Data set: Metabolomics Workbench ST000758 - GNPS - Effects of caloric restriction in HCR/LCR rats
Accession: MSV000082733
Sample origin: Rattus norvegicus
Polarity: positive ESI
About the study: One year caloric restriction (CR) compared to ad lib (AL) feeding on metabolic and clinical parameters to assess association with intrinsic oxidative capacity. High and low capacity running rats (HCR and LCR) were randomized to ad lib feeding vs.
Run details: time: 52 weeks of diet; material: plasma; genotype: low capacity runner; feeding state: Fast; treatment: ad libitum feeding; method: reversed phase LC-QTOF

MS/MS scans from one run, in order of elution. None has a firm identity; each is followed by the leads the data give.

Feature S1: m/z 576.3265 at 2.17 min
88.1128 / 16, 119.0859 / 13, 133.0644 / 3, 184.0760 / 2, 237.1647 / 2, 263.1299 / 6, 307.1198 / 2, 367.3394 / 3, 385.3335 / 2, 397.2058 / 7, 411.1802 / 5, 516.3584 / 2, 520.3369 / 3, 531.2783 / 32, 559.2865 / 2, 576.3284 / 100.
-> Fragments with one fitting formula: 119.0859 C9H11+, 88.1128 C5H14N+. No formula scored well. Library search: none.

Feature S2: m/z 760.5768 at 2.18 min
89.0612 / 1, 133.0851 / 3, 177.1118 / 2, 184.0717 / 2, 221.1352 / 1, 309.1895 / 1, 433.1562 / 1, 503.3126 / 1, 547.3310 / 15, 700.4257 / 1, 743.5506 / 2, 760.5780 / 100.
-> [M+NH4]+ of C38H78O13; a weak lead is CCCCCCCCCCCCCCOCCOCCOCCOCCOCCOCCOCCOCCOCCOCCOCCOCCO or something close to it.
Candidates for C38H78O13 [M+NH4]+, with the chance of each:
  CCCCCCCCCCCCCCOCCOCCOCCOCCOCCOCCOCCOCCOCCOCCOCCOCCO: 54%
  none of these: 46%
Peak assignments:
  133.0851 C6H13O3+
  177.1118 C8H17O4+
  309.1895 C14H29O7+
  547.3310 C24H51O13+
  743.5506 C38H79O13+ (loss of NH3)
  760.5780 C38H82NO13+ (precursor)

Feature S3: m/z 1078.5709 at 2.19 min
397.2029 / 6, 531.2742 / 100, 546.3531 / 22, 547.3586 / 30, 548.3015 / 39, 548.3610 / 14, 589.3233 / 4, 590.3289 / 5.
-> Best ion formula, uncertain: C66H80NO12+. Another ion of the same compound would help confirm this. Some main peaks are unassigned, so the spectrum may be mixed.

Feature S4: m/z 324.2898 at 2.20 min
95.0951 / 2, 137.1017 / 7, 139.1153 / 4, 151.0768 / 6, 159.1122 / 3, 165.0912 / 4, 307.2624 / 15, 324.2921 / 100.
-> Ion formula C20H38NO2+; adduct and structure open.

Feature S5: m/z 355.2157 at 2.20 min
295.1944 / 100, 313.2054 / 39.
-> Precursor loses C2H2O to 313.2054, C2H4O2 to 295.1944. Formula candidates: C17H31N4O2S+ 0.25. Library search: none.

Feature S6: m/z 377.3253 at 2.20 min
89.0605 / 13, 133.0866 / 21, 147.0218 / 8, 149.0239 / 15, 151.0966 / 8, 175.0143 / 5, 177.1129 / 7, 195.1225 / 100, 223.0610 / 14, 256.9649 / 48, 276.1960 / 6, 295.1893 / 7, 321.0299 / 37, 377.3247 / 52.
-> Ion C21H45O5+, likely [M+H]+ of C21H44O5; structure open. Likely class: Organooxygen compounds.
Candidates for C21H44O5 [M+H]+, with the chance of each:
  2-[2-[2-(2-tridecoxyethoxy)ethoxy]ethoxy]ethanol, CCCCCCCCCCCCCOCCOCCOCCOCCO: 27%
  none of these: 73%
Peak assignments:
  151.0966 C6H15O4+
  195.1225 C8H19O5+
  377.3247 C21H45O5+ (precursor)

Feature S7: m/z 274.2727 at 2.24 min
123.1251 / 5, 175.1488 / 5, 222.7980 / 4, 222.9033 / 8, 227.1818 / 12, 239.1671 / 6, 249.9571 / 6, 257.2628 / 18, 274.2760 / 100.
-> Best ion formula, uncertain: C16H36NO2+. This scan alone may not settle the call.

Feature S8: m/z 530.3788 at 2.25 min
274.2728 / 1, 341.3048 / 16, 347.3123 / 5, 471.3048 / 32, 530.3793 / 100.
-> Precursor loses C3H9N to 471.3048. Formula candidates: C27H52N3O7+ 0.22. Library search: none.

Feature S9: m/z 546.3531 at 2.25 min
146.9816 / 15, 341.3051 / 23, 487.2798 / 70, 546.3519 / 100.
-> Likely the lipid LPC 18:0 (C26H54NO7P, [M+Na]+).
Peak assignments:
  146.9816 C2H5NaO4P+
  341.3051 C21H41O3+
  487.2798 C23H45NaO7P+ (loss of C3H9N)
  546.3519 C26H54NNaO7P+ (precursor)

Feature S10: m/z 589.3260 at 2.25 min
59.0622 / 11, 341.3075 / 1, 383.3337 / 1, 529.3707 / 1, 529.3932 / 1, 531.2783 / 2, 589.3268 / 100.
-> Best ion formula, uncertain: C35H45N2O6+. Another ion of the same compound would help confirm this.

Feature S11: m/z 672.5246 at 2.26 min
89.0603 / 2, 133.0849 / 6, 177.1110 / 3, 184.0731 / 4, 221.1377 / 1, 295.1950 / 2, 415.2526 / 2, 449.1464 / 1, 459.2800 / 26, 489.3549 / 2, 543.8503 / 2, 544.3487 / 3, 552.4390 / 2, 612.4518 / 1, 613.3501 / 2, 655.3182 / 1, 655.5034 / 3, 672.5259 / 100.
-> Ion C34H74NO11+, likely [M+NH4]+ of C34H70O11; structure open. Likely class: Organooxygen compounds.
Candidates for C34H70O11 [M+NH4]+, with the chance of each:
  CCCCCCCCCCCCCCOCCOCCOCCOCCOCCOCCOCCOCCOCCOCCO: 35%
  CCCCCCCCCCCCC(C)OCCOCCOCCOCCOCCOCCOCCOCCOCCOCCO (in silico): 5%
  none of these: 60%
Peak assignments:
  89.0603 C4H9O2+
  184.0731 C9H12O4+•
  221.1377 C10H21O5+
  415.2526 C18H39O10+
  459.2800 C20H43O11+
  655.5034 C34H71O11+ (loss of NH3)
  672.5259 C34H74NO11+ (precursor)

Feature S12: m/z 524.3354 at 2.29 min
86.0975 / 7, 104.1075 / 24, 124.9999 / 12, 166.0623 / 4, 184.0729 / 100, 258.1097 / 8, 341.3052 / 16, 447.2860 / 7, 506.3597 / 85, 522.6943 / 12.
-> Ion C25H51NO8P+, likely [M+H]+ of C25H50NO8P; structure open.
Peak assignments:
  86.0975 C5H12N+
  104.1075 C5H14NO+
  124.9999 C2H6O4P+
  166.0623 C5H13NO3P+
  184.0729 C5H15NO4P+
  258.1097 C8H21NO6P+
  341.3052 C21H41O3+
  447.2860 C23H44O6P+ (loss of C2H7NO2)

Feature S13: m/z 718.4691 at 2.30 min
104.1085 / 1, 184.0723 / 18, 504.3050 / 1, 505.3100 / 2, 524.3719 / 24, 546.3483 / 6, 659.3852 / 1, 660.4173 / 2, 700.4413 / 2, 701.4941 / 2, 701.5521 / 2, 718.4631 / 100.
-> Best ion formula, uncertain: C37H69NO10P+. This scan alone may not settle the call.
Peak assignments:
  184.0723 C5H15NO4P+
  524.3719 C26H55NO7P+
  718.4631 C37H69NO10P+ (precursor)

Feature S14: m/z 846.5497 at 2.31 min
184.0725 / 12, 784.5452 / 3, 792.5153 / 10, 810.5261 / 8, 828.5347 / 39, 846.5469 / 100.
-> Precursor loses 2 H2O to 810.5261, 3 H2O to 792.5153. No formula scored well. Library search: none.

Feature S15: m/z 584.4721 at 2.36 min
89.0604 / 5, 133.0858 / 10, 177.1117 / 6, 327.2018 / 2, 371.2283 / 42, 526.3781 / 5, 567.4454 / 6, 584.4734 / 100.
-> [M+NH4]+ of C30H62O9; a weak lead is CCCCCCCCCCCCCCOCCOCCOCCOCCOCCOCCOCCOCCO or something close to it. Likely class: Organooxygen compounds.
Candidates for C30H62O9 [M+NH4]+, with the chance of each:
  CCCCCCCCCCCCCCOCCOCCOCCOCCOCCOCCOCCOCCO: 39%
  CCCCCCCCCCCCC(C)OCCOCCOCCOCCOCCOCCOCCOCCO (in silico): 5%
  none of these: 56%
Peak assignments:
  89.0604 C4H9O2+
  133.0858 C6H13O3+
  177.1117 C8H17O4+
  327.2018 C14H31O8+
  371.2283 C16H35O9+
  567.4454 C30H63O9+ (loss of NH3)
  584.4734 C30H66NO9+ (precursor)
